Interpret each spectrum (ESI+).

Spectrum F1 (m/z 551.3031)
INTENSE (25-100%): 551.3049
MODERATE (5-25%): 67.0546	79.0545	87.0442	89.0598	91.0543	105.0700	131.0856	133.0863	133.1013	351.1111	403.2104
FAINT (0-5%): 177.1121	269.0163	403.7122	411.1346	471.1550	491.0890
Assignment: Ion formula probably C24H48NaO12+. This ion alone may not settle the call. (p = 0.53). RT = 3.3 min.
Peak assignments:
67.0546 C5H7+
79.0545 C6H7+
87.0442 C4H7O2+
89.0598 C4H9O2+
91.0543 C7H7+
105.0700 C8H9+
131.0856 C10H11+
551.3049 C24H48NaO12+ (precursor)

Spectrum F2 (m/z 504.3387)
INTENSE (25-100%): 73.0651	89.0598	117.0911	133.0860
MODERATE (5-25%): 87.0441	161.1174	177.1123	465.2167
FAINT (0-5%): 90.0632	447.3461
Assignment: Tentatively CCOCCOCCOCCOCCOCCOCCOCCOCCOCCOCCO (C22H46O11, [M+NH4]+). Class: Organooxygen compounds. (p = 0.61). RT = 3.3 min.
Peak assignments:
73.0651 C4H9O+
87.0441 C4H7O2+
89.0598 C4H9O2+
117.0911 C6H13O2+
161.1174 C8H17O3+
Ranked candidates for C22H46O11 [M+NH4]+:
CCOCCOCCOCCOCCOCCOCCOCCOCCOCCOCCO, p=0.61
none of these, p=0.39

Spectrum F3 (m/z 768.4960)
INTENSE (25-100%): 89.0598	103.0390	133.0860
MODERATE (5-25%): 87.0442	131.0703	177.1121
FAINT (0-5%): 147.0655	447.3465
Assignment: C34H74NO17+; most likely C34H70O17 as [M+NH4]+. No structure assigned. Class: Organooxygen compounds. This scan alone may not settle the call. (p = 0.85). RT = 3.3 min.
Peak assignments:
87.0442 C4H7O2+
89.0598 C4H9O2+
103.0390 C4H7O3+
131.0703 C6H11O3+

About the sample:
Acquired on: Q Exactive
Study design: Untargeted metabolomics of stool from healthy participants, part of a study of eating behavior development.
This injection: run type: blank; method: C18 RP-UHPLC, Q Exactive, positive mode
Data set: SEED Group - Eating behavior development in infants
